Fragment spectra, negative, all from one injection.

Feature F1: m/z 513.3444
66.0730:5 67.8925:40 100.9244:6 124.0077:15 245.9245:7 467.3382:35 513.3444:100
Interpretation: Best ion formula, uncertain: C28H49O8-. It comes off at 10.7 min. CE 30.

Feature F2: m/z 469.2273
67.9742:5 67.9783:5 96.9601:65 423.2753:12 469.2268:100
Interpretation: Best ion formula, uncertain: C24H37O7S-. A better scan would help confirm this. It comes off at 10.7 min. CE 30.
Peak formulas, by exact mass: 96.9601: HO4S-; 469.2268: C24H37O7S- precursor

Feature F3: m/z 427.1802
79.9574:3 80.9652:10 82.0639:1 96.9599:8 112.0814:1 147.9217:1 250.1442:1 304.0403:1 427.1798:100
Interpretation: C21H31O7S-; most likely C21H32O7S as [M-H]-. No structure assigned. Likely class: Steroids and steroid derivatives. It comes off at 10.8 min. CE 30.
Peak formulas, by exact mass: 80.9652: HO3S-; 96.9599: HO4S-; 427.1798: C21H31O7S- precursor

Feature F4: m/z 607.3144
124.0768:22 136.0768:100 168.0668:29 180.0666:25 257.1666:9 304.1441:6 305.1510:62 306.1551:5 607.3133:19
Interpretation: C33H43N4O7-; most likely C33H44N4O7 as [M-H]-. No structure assigned. It comes off at 10.8 min. CE 30.
Peak formulas, by exact mass: 124.0768: C7H10NO-; 136.0768: C8H10NO-; 168.0668: C8H10NO3-; 180.0666: C9H10NO3-; 257.1666: C16H21N2O-; 305.1510: C16H21N2O4-; 607.3133: C33H43N4O7- precursor

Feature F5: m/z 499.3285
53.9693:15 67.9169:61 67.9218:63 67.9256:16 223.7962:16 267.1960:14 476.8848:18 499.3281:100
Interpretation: The ion is C27H47O8-. A better scan would help confirm this. Much of the strong signal is not assigned to this ion. It comes off at 10.8 min. CE 30.

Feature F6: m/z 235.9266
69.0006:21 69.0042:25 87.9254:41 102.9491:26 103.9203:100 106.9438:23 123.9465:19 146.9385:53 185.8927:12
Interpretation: Reads as inorganic or metal-containing ion. It comes off at 10.8 min. CE 30.

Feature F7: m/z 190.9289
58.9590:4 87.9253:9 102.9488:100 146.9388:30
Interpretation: Reads as inorganic or metal-containing ion. It comes off at 10.9 min. CE 30.

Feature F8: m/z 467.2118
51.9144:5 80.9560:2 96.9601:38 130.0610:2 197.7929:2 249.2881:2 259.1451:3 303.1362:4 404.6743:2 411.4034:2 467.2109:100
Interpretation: C24H35O7S-; most likely C24H36O7S as [M-H]-. No structure assigned. A better scan would help confirm this. It comes off at 10.9 min. CE 30.
Peak formulas, by exact mass: 96.9601: HO4S-; 467.2109: C24H35O7S- precursor

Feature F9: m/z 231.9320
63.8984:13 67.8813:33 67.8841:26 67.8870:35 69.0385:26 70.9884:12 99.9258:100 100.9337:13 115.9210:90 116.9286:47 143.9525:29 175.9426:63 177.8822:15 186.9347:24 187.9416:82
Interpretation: Reads as inorganic or metal-containing ion. It comes off at 10.9 min. CE 30.

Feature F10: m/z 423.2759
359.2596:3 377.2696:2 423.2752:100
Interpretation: The ion is C24H39O6-. It comes off at 11.0 min. CE 30.
Peak formulas, by exact mass: 359.2596: C23H35O3-; 377.2696: C23H37O4-; 423.2752: C24H39O6- precursor

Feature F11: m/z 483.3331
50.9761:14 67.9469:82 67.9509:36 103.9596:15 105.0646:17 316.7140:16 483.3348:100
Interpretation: Best ion formula, uncertain: C27H47O7-. A better scan would help confirm this. Much of the strong signal is not assigned to this ion. It comes off at 11.1 min. CE 30.

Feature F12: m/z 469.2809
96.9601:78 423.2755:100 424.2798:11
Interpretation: Best ion formula, uncertain: C25H41O8-. Likely class: Steroids and steroid derivatives. The spectrum may be mixed. It comes off at 11.1 min. CE 30.
Peak formulas, by exact mass: 423.2755: C24H39O6-

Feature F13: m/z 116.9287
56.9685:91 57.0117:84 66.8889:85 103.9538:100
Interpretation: Reads as inorganic or metal-containing ion. A better scan would help confirm this. It comes off at 11.1 min. CE 30.

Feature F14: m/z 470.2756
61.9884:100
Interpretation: Best ion formula, uncertain: C24H40NO8-. A better scan would help confirm this. It comes off at 11.1 min. CE 30.

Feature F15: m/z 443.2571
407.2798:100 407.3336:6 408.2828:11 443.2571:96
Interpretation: Best ion formula, uncertain: C24H40ClO5-. It comes off at 11.1 min. CE 30.
Peak formulas, by exact mass: 407.2798: C24H39O5-; 443.2571: C24H40ClO5- precursor
Possible structures for C24H40O5 [M+Cl]- (probability): cholic acid, CC(CCC(=O)O)C1CCC2C3C(O)CC4CC(O)CCC4(C)C3CC(O)C12C 22%; Muricholic acid, CC(CCC(=O)O)C1CCC2C3C(O)C(O)C4CC(O)CCC4(C)C3CCC12C 3%; not listed 75%

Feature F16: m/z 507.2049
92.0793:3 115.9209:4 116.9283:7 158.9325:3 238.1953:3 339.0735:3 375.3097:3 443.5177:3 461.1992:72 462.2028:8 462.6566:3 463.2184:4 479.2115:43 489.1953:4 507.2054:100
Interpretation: Best ion formula, uncertain: C24H36NaO8S-. This ion alone may not settle the call. It comes off at 11.1 min. CE 30.
Peak formulas, by exact mass: 461.1992: C23H34NaO6S-; 507.2054: C24H36NaO8S- precursor

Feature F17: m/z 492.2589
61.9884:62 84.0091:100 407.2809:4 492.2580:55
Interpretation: Best ion formula, uncertain: C24H39NNaO8-. This ion alone may not settle the call. The spectrum may be mixed. It comes off at 11.1 min. CE 30.
Peak formulas, by exact mass: 84.0091: C3H2NO2-; 492.2580: C24H39NNaO8- precursor

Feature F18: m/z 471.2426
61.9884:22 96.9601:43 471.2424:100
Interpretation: Best ion formula, uncertain: C24H39O7S-. The spectrum may be mixed. It comes off at 11.1 min. CE 30.
Peak formulas, by exact mass: 96.9601: HO4S-; 471.2424: C24H39O7S- precursor

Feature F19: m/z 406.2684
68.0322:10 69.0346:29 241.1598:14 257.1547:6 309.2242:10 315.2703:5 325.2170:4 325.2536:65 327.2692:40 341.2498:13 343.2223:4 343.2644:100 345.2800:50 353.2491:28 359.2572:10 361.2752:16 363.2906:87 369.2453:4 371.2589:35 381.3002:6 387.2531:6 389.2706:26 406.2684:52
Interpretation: Best ion formula, uncertain: C24H37O5-. What was isolated is the M+1 isotope of that ion. It comes off at 11.1 min. CE 30.

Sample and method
Acquired on: Thermo Scientific Q Exactive Plus
